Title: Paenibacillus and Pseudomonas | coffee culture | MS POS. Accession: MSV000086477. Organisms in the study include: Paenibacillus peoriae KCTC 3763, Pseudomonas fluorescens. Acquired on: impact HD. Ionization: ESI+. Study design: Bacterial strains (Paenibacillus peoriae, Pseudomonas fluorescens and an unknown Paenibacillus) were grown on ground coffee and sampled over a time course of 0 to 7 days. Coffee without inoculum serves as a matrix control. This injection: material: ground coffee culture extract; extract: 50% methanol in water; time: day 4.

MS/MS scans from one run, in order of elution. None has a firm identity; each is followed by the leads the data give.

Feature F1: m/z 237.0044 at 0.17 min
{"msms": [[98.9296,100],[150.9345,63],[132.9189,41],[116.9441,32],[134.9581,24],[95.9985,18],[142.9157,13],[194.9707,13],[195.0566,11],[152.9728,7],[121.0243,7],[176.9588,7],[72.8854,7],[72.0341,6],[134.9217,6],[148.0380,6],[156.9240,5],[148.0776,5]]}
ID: Likely inorganic or metal-containing ion.

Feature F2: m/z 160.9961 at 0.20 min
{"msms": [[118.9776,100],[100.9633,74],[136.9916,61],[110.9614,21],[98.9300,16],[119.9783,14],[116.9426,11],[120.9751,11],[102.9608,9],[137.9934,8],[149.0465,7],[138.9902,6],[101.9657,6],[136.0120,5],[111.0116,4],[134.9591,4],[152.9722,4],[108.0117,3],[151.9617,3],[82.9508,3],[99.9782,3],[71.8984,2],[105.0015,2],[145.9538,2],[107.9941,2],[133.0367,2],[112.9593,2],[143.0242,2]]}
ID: Likely inorganic or metal-containing ion.

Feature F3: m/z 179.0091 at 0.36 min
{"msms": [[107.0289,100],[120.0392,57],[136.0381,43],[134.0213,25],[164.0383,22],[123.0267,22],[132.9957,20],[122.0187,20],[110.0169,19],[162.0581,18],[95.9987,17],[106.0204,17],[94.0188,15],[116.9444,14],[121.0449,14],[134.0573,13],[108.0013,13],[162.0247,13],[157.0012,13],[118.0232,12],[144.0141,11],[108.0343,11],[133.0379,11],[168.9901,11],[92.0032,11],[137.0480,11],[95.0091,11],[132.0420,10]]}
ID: Likely inorganic or metal-containing ion. This scan alone may not settle the call.

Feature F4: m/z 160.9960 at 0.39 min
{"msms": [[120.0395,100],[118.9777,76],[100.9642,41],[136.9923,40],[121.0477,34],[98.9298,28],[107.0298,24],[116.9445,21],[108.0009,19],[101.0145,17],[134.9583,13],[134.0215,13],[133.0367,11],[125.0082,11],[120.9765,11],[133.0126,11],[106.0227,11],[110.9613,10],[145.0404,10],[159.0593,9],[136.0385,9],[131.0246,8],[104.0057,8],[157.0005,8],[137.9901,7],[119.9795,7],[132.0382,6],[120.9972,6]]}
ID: Likely inorganic or metal-containing ion. This scan alone may not settle the call.

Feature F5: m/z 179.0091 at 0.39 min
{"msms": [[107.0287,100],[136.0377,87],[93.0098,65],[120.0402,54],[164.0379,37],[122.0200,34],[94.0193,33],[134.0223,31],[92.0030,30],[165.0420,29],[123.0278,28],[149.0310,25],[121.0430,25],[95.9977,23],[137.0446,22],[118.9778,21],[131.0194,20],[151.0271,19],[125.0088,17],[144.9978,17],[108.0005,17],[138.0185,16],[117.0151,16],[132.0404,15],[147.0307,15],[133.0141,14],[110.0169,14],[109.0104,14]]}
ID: Likely inorganic or metal-containing ion. This scan alone may not settle the call.

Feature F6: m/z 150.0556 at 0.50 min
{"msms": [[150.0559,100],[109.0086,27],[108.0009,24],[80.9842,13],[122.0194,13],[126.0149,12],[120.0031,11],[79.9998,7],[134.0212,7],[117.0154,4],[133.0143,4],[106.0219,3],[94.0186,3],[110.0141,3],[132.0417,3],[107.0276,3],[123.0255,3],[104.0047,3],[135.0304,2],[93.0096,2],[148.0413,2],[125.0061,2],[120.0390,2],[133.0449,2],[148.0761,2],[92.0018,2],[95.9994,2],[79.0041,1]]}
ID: Best ion formula, uncertain: C8H8NO2+. The call may need more than this one scan.

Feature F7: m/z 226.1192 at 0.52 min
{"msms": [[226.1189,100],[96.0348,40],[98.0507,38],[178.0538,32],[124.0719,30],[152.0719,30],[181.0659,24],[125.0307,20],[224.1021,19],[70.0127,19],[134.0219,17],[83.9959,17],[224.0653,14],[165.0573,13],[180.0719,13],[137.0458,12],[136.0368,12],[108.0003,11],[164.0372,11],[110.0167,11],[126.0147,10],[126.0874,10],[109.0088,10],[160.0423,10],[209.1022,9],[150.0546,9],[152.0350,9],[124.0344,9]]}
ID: Best ion formula, uncertain: C10H16N3O3+. Much of the strong signal is not assigned to this ion.

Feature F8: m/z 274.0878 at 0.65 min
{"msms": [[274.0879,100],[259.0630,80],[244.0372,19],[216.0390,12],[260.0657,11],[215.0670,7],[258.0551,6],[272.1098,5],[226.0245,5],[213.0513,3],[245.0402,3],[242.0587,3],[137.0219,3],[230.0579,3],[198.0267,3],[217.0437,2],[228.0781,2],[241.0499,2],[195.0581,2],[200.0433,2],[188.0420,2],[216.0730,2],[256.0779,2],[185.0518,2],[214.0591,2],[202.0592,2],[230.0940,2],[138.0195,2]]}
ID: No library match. Ranked ion formulas (unconfirmed): C18H12NO2+ 0.36.
